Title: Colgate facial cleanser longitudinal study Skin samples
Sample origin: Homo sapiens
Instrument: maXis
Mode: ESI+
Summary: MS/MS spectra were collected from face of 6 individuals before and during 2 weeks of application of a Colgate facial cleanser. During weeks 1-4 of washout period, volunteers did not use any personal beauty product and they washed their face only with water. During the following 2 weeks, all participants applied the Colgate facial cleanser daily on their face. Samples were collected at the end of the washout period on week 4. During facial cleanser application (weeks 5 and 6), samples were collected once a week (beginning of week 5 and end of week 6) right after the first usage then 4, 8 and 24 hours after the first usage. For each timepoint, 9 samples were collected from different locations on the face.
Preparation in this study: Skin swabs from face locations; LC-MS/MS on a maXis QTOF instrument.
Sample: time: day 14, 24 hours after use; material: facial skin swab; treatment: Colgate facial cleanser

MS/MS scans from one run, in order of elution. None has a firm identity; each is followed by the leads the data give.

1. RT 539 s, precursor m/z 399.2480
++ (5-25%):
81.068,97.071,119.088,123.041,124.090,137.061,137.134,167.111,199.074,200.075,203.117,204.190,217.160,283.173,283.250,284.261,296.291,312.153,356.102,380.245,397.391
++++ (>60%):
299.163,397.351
Ion formula probably C18H40O7P+. Some main peaks are unassigned, so the spectrum may be mixed.

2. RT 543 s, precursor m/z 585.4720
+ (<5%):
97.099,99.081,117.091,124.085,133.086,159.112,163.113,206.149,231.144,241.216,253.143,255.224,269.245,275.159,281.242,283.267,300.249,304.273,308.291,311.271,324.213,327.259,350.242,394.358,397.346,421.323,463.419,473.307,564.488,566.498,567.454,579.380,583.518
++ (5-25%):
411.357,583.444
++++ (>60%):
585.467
Ion formula C32H66NaO7+; adduct and structure open. Another ion of the same compound would help confirm this.

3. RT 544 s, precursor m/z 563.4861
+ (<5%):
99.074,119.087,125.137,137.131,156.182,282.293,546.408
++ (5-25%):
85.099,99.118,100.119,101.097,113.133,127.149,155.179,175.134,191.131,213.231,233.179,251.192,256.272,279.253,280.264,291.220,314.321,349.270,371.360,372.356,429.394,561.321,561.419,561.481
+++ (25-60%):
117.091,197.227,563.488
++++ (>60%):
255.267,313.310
C32H67O7+; most likely C32H66O7 as [M+H]+. No structure assigned. Confidence 0.89.
Peak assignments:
  101.097 C6H13O+
  113.133 C8H17+
  117.091 C6H13O2+
  127.149 C9H19+
  155.179 C11H23+
  197.227 C14H29+
  255.267 C17H35O+
  313.310 C20H41O2+
  429.394 C26H53O4+
  563.488 C32H67O7+ precursor
Candidates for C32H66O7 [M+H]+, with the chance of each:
  CCCCCCCCCCCCCCOCC(C)OCC(C)OCC(C)OCC(C)OCC(C)OCC(C)O (in silico) (0.19)
  not listed (0.81)

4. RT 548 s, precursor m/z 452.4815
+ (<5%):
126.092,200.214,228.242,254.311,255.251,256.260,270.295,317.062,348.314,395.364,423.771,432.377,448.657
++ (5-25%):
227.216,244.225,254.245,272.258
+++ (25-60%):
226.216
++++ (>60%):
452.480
Ion formula probably C30H62NO+. A better scan would help confirm this.

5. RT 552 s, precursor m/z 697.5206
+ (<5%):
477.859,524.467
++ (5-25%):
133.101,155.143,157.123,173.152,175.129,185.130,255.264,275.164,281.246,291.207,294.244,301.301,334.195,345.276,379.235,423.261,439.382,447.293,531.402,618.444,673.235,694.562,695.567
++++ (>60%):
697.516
Ion formula probably C35H73N2O11+. Another ion of the same compound would help confirm this. Confidence 0.55.
Peak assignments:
  133.101 C10H13+
  155.143 C10H19O+
  157.123 C9H17O2+
  185.130 C9H17N2O2+
  275.164 C17H23O3+
  281.246 C18H33O2+
  291.207 C17H27N2O2+
  294.244 C18H32NO2+
  379.235 C24H31N2O2+
  423.261 C20H39O9+
  524.467 C32H62NO4+
  697.516 C35H73N2O11+ precursor

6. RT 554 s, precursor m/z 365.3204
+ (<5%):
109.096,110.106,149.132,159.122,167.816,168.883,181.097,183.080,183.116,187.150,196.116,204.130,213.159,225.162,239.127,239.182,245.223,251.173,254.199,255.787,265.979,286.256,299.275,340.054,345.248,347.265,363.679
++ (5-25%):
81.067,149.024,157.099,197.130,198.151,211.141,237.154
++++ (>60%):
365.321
Ion formula probably C27H41+. A better scan would help confirm this.

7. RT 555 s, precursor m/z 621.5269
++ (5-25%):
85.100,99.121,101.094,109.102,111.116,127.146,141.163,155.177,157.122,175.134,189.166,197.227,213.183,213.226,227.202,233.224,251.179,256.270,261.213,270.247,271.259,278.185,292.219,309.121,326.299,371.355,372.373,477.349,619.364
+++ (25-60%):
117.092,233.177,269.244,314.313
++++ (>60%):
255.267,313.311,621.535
Low-mass fragments fit 141.163 C10H21+, 111.116 C8H15+, 109.102 C8H13+, 85.100 C6H13+.

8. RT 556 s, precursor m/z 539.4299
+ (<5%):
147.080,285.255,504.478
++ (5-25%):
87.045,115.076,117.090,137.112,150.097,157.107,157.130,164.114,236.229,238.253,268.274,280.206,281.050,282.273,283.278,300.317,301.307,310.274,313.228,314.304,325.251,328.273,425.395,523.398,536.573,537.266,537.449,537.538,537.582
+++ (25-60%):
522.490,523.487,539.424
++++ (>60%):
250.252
Low-mass fragments fit 115.076 C6H11O2+, 87.045 C4H7O2+.

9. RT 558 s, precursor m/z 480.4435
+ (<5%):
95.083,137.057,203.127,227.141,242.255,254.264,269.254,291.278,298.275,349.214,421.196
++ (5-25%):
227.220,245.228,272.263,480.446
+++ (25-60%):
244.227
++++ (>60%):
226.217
Ion formula probably C30H58NO3+. A better scan would help confirm this. Confidence 0.82.
Peak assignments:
  226.217 C14H28NO+
  244.227 C14H30NO2+

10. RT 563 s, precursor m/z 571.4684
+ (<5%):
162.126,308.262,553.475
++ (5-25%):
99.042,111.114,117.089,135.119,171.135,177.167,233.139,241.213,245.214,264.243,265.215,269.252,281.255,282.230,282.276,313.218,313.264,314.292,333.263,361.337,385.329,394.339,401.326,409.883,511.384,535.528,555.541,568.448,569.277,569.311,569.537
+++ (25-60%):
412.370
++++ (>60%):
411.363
Ion formula probably C37H63O4+. A better scan would help confirm this. Confidence 0.70.
Peak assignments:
  265.215 C17H29O2+
  313.218 C21H29O2+
  385.329 C23H45O4+
  411.363 C29H47O+

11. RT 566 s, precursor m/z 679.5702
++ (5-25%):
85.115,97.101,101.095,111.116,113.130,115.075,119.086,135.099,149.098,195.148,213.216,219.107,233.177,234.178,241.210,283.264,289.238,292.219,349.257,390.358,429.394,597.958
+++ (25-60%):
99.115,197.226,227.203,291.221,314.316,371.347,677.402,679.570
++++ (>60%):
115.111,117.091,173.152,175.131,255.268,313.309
Low-mass fragments fit 119.086 C9H11+, 111.116 C8H15+, 97.101 C7H13+.

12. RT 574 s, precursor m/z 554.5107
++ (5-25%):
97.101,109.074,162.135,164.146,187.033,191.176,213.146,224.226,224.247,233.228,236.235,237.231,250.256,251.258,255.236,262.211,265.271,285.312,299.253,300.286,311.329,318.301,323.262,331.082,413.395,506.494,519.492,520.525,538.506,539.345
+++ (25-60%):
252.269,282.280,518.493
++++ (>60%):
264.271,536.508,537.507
Ion formula C34H68NO4+; adduct and structure open. A better scan would help confirm this.

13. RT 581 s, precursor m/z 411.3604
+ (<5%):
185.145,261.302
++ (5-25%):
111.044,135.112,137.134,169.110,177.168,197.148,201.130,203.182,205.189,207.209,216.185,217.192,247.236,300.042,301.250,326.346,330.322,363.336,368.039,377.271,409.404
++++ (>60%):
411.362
Ion formula probably C29H47O+. A better scan would help confirm this. Some main peaks are unassigned, so the spectrum may be mixed.

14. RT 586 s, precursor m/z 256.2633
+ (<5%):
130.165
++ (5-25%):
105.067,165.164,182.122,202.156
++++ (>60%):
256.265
Ion formula probably C16H34NO+.

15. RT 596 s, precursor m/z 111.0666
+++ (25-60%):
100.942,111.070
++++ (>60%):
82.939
Ion formula C4H7N4+; adduct and structure open. A better scan would help confirm this.

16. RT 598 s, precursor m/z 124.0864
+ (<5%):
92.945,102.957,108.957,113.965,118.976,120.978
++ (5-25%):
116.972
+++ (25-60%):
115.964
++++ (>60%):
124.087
Ion formula probably C6H10N3+.
